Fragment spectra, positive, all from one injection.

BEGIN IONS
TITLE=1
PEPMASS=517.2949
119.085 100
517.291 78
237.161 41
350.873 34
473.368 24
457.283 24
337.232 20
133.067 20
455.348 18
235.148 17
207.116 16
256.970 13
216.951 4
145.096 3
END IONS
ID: Losses from the precursor: C6H12O6 to 337.232. Fragments with one fitting formula: 119.085 C9H11+. Formula: undetermined. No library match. RT = 3.4 min

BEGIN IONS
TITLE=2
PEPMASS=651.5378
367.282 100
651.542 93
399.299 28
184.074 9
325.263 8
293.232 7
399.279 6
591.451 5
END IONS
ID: Ranked ion formulas (unconfirmed): C35H76N2O6P+, score 0.10. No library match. RT = 3.3 min

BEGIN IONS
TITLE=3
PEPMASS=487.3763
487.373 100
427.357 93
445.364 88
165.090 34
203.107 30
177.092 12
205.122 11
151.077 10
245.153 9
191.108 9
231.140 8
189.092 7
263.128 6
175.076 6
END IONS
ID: Losses from the precursor: C2H4O2 to 427.357. Fragments with one fitting formula: 151.077 C9H11O2+. Formula: undetermined. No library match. RT = 6.1 min

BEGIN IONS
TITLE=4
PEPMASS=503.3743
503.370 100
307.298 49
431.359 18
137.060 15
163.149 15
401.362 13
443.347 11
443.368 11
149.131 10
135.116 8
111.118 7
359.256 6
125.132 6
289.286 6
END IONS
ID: Fragments with one fitting formula: 163.149 C12H19+, 135.116 C10H15+. Formula: undetermined. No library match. RT = 6.1 min

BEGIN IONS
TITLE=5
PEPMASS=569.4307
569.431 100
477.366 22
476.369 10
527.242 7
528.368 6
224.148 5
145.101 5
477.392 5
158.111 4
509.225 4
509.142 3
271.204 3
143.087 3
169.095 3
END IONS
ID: Fragments with one fitting formula: 145.101 C11H13+. Formula: undetermined. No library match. RT = 4.6 min

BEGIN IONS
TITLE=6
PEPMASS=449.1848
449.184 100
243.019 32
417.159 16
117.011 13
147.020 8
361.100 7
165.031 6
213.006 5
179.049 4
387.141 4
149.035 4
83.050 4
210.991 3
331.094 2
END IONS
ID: Ion formula probably C20H35O7P2+. Estimated probability 0.58. RT = 3.2 min.
Peak assignments: 83.050 C5H7O+ | 147.020 C5H8O3P+ | 165.031 C5H10O4P+ | 179.049 C13H7O+ | 210.991 C5H9O5P2+ | 243.019 C6H13O6P2+ | 417.159 C19H31O6P2+ loss of CH4O | 449.184 C20H35O7P2+ precursor

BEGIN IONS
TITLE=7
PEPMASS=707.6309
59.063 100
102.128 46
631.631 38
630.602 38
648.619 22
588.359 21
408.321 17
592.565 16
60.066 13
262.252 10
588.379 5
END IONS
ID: Ion formula probably C43H83N2O5+. This ion alone may not settle the call. Estimated probability 0.57. RT = 8.6 min.
Peak assignments: 102.128 C6H16N+ | 262.252 C18H32N+ | 592.565 C38H74NO3+ loss of C5H9NO2 | 630.602 C38H80NO5+ loss of C5H3N

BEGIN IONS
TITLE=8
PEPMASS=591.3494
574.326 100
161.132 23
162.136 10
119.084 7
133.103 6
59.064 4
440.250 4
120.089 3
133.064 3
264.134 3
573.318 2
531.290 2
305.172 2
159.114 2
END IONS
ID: Losses from the precursor: NH3 to 574.326. Fragments with one fitting formula: 161.132 C12H17+. Ranked ion formulas (unconfirmed): C32H48N4NaO5+, score 0.20. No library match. RT = 3.1 min

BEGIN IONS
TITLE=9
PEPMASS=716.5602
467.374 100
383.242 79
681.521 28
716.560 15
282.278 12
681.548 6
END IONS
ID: Ranked ion formulas (unconfirmed): C40H79NO7P+, score 0.16. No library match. RT = 5.0 min

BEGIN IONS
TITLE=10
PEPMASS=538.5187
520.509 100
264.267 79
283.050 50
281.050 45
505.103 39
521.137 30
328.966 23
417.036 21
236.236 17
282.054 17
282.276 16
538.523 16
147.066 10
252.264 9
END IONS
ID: Ion formula C34H68NO3+; adduct and structure open. This scan alone may not settle the call. RT = 6.9 min

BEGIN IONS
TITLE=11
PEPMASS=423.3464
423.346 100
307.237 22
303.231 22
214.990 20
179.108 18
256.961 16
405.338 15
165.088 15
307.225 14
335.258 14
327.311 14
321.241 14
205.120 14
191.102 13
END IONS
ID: Losses from the precursor: H2O to 405.338. Formula: undetermined. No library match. RT = 5.0 min

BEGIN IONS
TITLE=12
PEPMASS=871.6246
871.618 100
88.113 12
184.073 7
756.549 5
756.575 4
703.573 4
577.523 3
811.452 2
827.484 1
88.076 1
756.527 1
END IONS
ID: Fragments with one fitting formula: 88.113 C5H14N+, 88.076 C4H10NO+. Formula: undetermined. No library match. RT = 5.8 min

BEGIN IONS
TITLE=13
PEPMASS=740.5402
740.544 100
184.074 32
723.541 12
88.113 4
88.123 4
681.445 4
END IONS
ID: Ion formula probably C38H79NO10P+. Estimated probability 0.51. RT = 5.5 min.
Peak assignments: 88.113 C5H14N+ | 184.074 C5H15NO4P+ | 740.544 C38H79NO10P+ precursor

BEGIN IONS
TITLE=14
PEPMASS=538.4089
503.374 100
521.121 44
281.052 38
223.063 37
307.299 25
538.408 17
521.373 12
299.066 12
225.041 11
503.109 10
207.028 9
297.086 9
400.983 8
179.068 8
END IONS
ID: Reads as siloxane background ion. Estimated probability 0.95. RT = 4.7 min

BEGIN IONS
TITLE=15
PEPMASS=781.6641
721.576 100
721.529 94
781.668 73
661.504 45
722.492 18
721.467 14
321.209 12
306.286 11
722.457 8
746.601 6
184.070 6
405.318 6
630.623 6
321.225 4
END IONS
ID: Ion formula probably C46H89N2O7+. This ion alone may not settle the call. RT = 8.5 min

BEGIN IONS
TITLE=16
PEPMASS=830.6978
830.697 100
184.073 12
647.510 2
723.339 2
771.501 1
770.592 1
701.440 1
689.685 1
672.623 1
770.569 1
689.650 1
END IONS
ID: Ion formula probably C48H97NO7P+. This scan alone may not settle the call. Estimated probability 0.68. RT = 8.8 min.
Peak assignments: 184.073 C5H15NO4P+ | 689.685 C46H89O3+ loss of C2H8NO4P | 830.697 C48H97NO7P+ precursor

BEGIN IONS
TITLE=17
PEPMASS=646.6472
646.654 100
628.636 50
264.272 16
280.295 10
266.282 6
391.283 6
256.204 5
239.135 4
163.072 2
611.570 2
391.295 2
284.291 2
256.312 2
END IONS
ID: Ion formula probably C43H84NO2+. This scan alone may not settle the call. Estimated probability 0.67. RT = 8.9 min.
Peak assignments: 628.636 C43H82NO+ loss of H2O | 646.654 C43H84NO2+ precursor

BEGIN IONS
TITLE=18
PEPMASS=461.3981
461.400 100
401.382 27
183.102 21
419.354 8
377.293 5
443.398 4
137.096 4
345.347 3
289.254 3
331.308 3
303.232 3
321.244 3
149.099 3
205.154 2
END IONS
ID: Ion formula probably C30H53O3+. RT = 4.2 min

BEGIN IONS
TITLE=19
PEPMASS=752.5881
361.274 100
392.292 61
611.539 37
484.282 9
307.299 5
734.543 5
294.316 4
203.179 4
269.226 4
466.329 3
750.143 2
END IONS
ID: Ranked ion formulas (unconfirmed): C44H83NO6P+, score 0.25. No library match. RT = 7.4 min

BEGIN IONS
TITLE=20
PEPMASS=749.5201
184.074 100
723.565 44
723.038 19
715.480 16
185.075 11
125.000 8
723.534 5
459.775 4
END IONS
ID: Probably SM 37:7;O3, C42H73N2O7P, as [M+H]+. Estimated probability 0.72. RT = 5.3 min.
Peak assignments: 125.000 C2H6O4P+ | 184.074 C5H15NO4P+ | 715.480 C41H68N2O6P+ loss of CH6O

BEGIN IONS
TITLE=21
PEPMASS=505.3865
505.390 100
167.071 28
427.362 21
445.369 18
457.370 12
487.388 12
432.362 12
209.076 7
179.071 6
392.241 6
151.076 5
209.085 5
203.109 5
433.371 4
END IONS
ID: Losses from the precursor: C2H4O2 to 445.369. Formula: undetermined. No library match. RT = 5.4 min

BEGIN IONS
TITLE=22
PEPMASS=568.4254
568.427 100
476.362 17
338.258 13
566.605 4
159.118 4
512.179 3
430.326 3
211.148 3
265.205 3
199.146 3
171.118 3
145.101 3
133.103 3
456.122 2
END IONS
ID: Fragments with one fitting formula: 171.118 C13H15+, 159.118 C12H15+, 145.101 C11H13+. Formula: undetermined. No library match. RT = 4.7 min

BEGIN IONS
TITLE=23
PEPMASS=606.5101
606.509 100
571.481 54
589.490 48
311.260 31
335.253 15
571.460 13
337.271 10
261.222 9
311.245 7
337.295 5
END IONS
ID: Ion formula probably C37H68NO5+. This scan alone may not settle the call. RT = 6.8 min

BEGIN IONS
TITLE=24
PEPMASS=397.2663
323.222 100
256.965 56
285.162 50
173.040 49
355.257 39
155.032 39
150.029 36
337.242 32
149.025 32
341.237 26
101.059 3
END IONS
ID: Losses from the precursor: C2H2O to 355.257. Fragments with one fitting formula: 150.029 C6H4N3O2+. Formula: undetermined. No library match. RT = 3.8 min

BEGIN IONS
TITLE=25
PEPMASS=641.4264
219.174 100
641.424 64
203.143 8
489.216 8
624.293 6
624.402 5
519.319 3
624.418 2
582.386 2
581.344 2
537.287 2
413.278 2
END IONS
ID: Ranked ion formulas (unconfirmed): C36H57N4O6+, score 0.26. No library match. RT = 3.5 min

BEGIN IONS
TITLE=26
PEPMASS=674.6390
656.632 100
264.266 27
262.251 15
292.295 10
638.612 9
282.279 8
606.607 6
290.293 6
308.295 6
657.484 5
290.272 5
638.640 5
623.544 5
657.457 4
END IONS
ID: Losses from the precursor: H2O to 656.632. Ranked ion formulas (unconfirmed): C42H85NNaO3+, score 0.10. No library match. RT = 8.6 min

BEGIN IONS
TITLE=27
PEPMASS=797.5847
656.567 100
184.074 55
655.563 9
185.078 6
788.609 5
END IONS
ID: Ion formula C45H83NO8P+; adduct and structure open. Class: Glycerophospholipids. What was isolated is the M+1 isotope of that ion. Estimated probability 0.94. RT = 7.4 min

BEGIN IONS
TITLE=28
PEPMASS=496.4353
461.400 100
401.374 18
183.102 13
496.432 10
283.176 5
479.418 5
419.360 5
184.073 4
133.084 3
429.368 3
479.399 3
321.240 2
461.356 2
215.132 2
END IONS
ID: Losses from the precursor: H2O + NH3 to 461.400. Ranked ion formulas (unconfirmed): C30H58NO4+, score 0.53. Top candidate: [M+H]+ of C30H57NO4. If C30H58NO4+: fragments: 461.400 C30H53O3+, 183.102 C10H15O3+. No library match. RT = 4.2 min

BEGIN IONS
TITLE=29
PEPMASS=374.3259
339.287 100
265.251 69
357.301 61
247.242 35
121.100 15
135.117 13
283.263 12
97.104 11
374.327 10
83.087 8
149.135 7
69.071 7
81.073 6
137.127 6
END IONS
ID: Ion formula C21H44NO4+; adduct and structure open. Class: Glycerolipids. Estimated probability 1.00. RT = 3.0 min.
Peak assignments: 69.071 C5H9+ | 121.100 C9H13+ | 135.117 C10H15+ | 247.242 C18H31+ loss of C3H13NO4 | 265.251 C18H33O+ loss of C3H11NO3 | 283.263 C18H35O2+ loss of C3H9NO2 | 357.301 C21H41O4+ loss of NH3 | 374.327 C21H44NO4+ precursor

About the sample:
Organism or sample type: Homo sapiens
Time: visit 4
Clinical group: metabolic syndrome
Material: plasma
Dataset: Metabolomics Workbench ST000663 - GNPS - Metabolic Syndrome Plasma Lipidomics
